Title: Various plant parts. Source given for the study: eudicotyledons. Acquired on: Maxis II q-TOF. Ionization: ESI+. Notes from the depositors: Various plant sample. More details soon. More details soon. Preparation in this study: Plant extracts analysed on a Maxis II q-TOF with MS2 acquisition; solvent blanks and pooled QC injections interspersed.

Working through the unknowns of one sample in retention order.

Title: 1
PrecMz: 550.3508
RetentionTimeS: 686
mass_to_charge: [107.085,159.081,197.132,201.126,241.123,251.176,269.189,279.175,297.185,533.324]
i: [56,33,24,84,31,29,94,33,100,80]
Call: Mass differences fit NH3 to 533.324. Ranked ion formulas (unconfirmed): C27H53NO8P+ 0.44; C34H48NO5+ 0.27; C29H48N3O7+ 0.13.

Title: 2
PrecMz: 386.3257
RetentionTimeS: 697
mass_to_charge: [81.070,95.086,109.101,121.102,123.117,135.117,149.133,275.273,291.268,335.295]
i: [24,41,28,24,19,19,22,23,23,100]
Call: Ion C22H44NO4+, likely [M+NH4]+ of C22H40O4; structure open. Estimated probability 1.00.
Peak formulas, by exact mass: m/z 81.070 C6H9+ | m/z 95.086 C7H11+ | m/z 109.101 C8H13+ | m/z 275.273 C20H35+ | m/z 291.268 C20H35O+ loss of C2H9NO3

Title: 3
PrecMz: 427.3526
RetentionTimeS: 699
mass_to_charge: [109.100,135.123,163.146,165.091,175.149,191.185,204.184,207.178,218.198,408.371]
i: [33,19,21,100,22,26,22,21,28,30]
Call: Tentative composition C29H47O2+. A better scan would help confirm this.

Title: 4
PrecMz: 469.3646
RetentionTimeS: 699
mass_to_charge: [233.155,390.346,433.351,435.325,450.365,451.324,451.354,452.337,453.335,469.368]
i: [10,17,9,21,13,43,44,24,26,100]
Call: Mass differences fit NH3 to 452.337, H2O to 451.354. Ranked ion formulas (unconfirmed): C26H49N2O5+ 0.89. If C26H49N2O5+: main product ions: 453.335 C25H45N2O5+, 452.337 C26H46NO5+, 451.354 C26H47N2O4+, 435.325 C25H43N2O4+, 233.155 C15H21O2+.

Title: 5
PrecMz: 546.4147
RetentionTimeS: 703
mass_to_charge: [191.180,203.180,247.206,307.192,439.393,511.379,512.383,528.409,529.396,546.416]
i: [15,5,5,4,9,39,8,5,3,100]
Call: Mass differences fit H2O + NH3 to 511.379. Ranked ion formulas (unconfirmed): C33H56NO5+ 0.58. If C33H56NO5+: main product ions: 528.409 C33H54NO4+, 511.379 C33H51O4+, 439.393 C31H51O+, 307.192 C18H27O4+, 247.206 C17H27O+, 203.180 C15H23+, 191.180 C14H23+.

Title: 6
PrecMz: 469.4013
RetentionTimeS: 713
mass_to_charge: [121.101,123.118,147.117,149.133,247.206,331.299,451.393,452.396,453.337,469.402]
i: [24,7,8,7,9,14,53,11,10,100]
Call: Tentative composition C32H53O2+. Estimated probability 0.81.
Peak formulas, by exact mass: m/z 247.206 C17H27O+ | m/z 331.299 C23H39O+ | m/z 451.393 C32H51O+ loss of H2O | m/z 469.402 C32H53O2+ precursor

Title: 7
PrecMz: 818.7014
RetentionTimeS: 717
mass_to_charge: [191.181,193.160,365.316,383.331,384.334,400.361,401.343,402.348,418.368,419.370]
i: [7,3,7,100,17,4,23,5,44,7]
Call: Tentative composition C54H92NO4+. This ion alone may not settle the call. Estimated probability 0.75.
Peak formulas, by exact mass: m/z 191.181 C14H23+ | m/z 365.316 C27H41+ | m/z 383.331 C27H43O+ | m/z 400.361 C27H46NO+ | m/z 401.343 C27H45O2+ | m/z 418.368 C27H48NO2+

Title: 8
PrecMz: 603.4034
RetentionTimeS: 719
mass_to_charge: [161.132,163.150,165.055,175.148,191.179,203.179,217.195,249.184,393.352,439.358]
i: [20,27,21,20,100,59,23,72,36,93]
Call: Tentatively 3-O-p-Coumaroyloleanolic acid, CC1(C)CCC2(C(=O)O)CCC3(C)C(=CCC4C5(C)CCC(OC(=O)C=Cc6ccc(O)cc6)C(C)(C)C5CCC43C)C2C1 or a related isomer (C39H54O5, [M+H]+). Likely class: Prenol lipids. Estimated probability 0.50.
Peak formulas, by exact mass: m/z 165.055 C9H9O3+ | m/z 191.179 C14H23+ | m/z 203.179 C15H23+ | m/z 217.195 C16H25+ | m/z 249.184 C16H25O2+ | m/z 393.352 C29H45+ | m/z 439.358 C30H47O2+

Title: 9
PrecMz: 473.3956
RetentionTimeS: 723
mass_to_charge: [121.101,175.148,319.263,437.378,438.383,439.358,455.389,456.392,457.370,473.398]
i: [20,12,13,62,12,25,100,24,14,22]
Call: Ion C31H53O3+, likely [M+H]+ of C31H52O3; structure open. Estimated probability 0.82.
Peak formulas, by exact mass: m/z 319.263 C21H35O2+ | m/z 437.378 C31H49O+ loss of 2 H2O | m/z 439.358 C30H47O2+ loss of CH6O | m/z 455.389 C31H51O2+ loss of H2O | m/z 457.370 C30H49O3+ loss of CH4 | m/z 473.398 C31H53O3+ precursor

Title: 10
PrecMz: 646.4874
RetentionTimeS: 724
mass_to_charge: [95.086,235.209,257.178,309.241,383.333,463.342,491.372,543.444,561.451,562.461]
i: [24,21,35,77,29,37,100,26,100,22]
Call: No annotation.

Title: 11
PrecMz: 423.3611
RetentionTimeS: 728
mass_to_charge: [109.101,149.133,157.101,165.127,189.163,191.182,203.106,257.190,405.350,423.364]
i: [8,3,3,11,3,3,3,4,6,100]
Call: Tentative composition C30H47O+. Estimated probability 0.58.
Peak formulas, by exact mass: m/z 109.101 C8H13+ | m/z 157.101 C12H13+ | m/z 165.127 C11H17O+ | m/z 189.163 C14H21+ | m/z 257.190 C18H25O+ | m/z 405.350 C30H45+ loss of H2O | m/z 423.364 C30H47O+ precursor

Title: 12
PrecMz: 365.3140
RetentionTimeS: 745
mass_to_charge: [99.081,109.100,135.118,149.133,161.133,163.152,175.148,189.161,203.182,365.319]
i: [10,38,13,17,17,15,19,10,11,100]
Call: Ranked ion formulas (unconfirmed): C22H41N2O2+ 0.15.

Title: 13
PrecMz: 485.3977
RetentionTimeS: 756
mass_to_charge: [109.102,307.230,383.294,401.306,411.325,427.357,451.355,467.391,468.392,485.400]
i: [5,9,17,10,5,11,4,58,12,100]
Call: Tentative composition C32H53O3+. Estimated probability 0.87.
Peak formulas, by exact mass: m/z 109.102 C8H13+ | m/z 383.294 C26H39O2+ | m/z 401.306 C26H41O3+ loss of C6H12 | m/z 411.325 C28H43O2+ loss of C4H10O | m/z 427.357 C29H47O2+ loss of C3H6O | m/z 451.355 C31H47O2+ loss of CH6O | m/z 467.391 C32H51O2+ loss of H2O | m/z 485.400 C32H53O3+ precursor

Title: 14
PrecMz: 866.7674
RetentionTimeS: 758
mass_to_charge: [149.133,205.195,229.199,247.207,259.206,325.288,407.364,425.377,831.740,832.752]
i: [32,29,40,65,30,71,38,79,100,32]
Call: No annotation.

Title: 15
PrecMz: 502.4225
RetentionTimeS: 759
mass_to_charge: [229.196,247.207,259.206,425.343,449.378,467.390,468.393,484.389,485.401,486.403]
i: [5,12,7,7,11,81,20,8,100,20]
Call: Tentative composition C32H56NO3+. Estimated probability 0.61.
Peak formulas, by exact mass: m/z 229.196 C17H25+ | m/z 247.207 C17H27O+ | m/z 259.206 C18H27O+ | m/z 425.343 C29H45O2+ loss of C3H11NO | m/z 449.378 C32H49O+ loss of 2 H2O + NH3 | m/z 467.390 C32H51O2+ loss of H2O + NH3 | m/z 485.401 C32H53O3+ loss of NH3
